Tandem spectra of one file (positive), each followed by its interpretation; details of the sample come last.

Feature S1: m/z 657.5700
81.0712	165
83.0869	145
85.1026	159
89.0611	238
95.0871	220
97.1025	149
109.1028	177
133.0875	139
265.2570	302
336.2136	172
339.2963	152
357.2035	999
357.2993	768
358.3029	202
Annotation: Unassigned. Retention 392 s.

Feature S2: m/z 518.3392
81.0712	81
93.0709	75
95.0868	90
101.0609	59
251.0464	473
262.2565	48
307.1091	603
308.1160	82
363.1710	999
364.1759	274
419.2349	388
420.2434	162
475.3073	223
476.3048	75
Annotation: Tentative composition C30H49NO4P+. (p = 0.70). Retention 392 s.
Peaks:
- 93.0709: C7H9+
- 251.0464: C12H12O4P+
- 307.1091: C16H20O4P+
- 363.1710: C20H28O4P+
- 419.2349: C24H36O4P+ loss of C6H13N

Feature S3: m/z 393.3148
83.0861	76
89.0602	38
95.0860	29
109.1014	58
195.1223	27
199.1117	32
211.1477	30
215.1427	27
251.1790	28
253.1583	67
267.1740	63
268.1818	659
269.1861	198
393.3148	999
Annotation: [M+H]+ of C28H40O; best candidate, uncertain: Ergosta-4,6,8(14),22-tetraen-3-one, CC(C)C(C)C=CC(C)C1CCC2=C3C=CC4=CC(=O)CCC4(C)C3CCC21C. (p = 0.53). Retention 393 s.
Candidates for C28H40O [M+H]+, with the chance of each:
- Ergosta-4,6,8(14),22-tetraen-3-one, CC(C)C(C)C=CC(C)C1CCC2=C3C=CC4=CC(=O)CCC4(C)C3CCC21C: 0.53
- not listed: 0.47
Peaks:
- 83.0861: C6H11+
- 95.0860: C7H11+
- 109.1014: C8H13+
- 199.1117: C14H15O+
- 211.1477: C16H19+
- 215.1427: C15H19O+
- 251.1790: C19H23+
- 253.1583: C18H21O+
- 267.1740: C19H23O+
- 268.1818: C19H24O+•
- 393.3148: C28H41O+ (precursor)

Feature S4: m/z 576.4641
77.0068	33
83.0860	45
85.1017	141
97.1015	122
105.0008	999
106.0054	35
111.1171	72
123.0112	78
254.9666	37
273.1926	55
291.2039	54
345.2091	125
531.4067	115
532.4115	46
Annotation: Ion C32H66NO5S+, likely [M+NH4]+ of C32H62O5S; structure open. (p = 0.80). Retention 394 s.
Candidates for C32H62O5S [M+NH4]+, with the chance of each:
- CCCCCCCCCCCCCCOC(=O)CCS(=O)CCC(=O)OCCCCCCCCCCCC (in silico): 0.19
- not listed: 0.81
Peaks:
- 83.0860: C6H11+
- 85.1017: C6H13+
- 97.1015: C7H13+
- 105.0008: C3H5O2S+
- 111.1171: C8H15+
- 123.0112: C3H7O3S+
- 531.4067: C30H59O5S+ loss of C2H7N

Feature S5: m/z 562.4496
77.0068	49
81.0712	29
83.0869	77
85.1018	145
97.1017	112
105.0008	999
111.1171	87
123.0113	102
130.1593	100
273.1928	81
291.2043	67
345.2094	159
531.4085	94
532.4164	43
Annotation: Ion C31H64NO5S+, likely [M+NH4]+ of C31H60O5S; structure open. (p = 0.83). Retention 394 s.
Peaks:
- 77.0068: C2H5OS+
- 85.1018: C6H13+
- 97.1017: C7H13+
- 105.0008: C3H5O2S+
- 111.1171: C8H15+
- 123.0113: C3H7O3S+
- 531.4085: C30H59O5S+ loss of CH5N

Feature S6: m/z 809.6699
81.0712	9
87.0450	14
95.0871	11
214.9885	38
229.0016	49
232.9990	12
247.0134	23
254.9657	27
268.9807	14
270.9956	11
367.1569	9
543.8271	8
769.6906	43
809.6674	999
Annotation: Low-mass fragments fit 87.0450 C4H7O2+. Retention 395 s.

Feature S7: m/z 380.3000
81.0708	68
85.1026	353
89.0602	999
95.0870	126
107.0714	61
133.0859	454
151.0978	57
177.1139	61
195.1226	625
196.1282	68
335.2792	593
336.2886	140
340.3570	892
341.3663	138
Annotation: Ion C19H42NO6+, likely [M+NH4]+ of C19H38O6; structure open. This scan alone may not settle the call. (p = 0.91). Retention 396 s.
Candidates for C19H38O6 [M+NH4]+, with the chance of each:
- CCCCCCCCCCOCCOCCOCCOCCOC=O (in silico): 0.17
- not listed: 0.83
Peaks:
- 81.0708: C6H9+
- 89.0602: C4H9O2+
- 107.0714: C4H11O3+
- 133.0859: C6H13O3+
- 195.1226: C8H19O5+
- 335.2792: C18H39O5+ loss of CH3NO

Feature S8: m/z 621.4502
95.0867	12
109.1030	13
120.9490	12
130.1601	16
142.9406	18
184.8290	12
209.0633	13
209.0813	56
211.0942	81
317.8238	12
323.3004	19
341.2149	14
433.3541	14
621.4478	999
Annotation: Low-mass fragments fit 130.1601 C8H20N+, 95.0867 C7H11+. Retention 399 s.

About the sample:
Species named by the depositors: Homo sapiens
Instrument: Q Exactive
Preparation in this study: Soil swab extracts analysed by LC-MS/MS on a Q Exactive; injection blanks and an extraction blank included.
Study design: Soil collected beneath the left hip of two human corpses in a forensic decomposition study was sampled at multiple time points after placement. The design follows soil metabolite changes over days of decomposition, including before and after rupture.
Setting: pine forest
Time: 2 days since placement
Health: pre rupture
Material: soil beneath corpse left hip
Treatment: corpse decomposition
Project: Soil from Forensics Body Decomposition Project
Tags: Corpse, Swab, Decomposition
Repository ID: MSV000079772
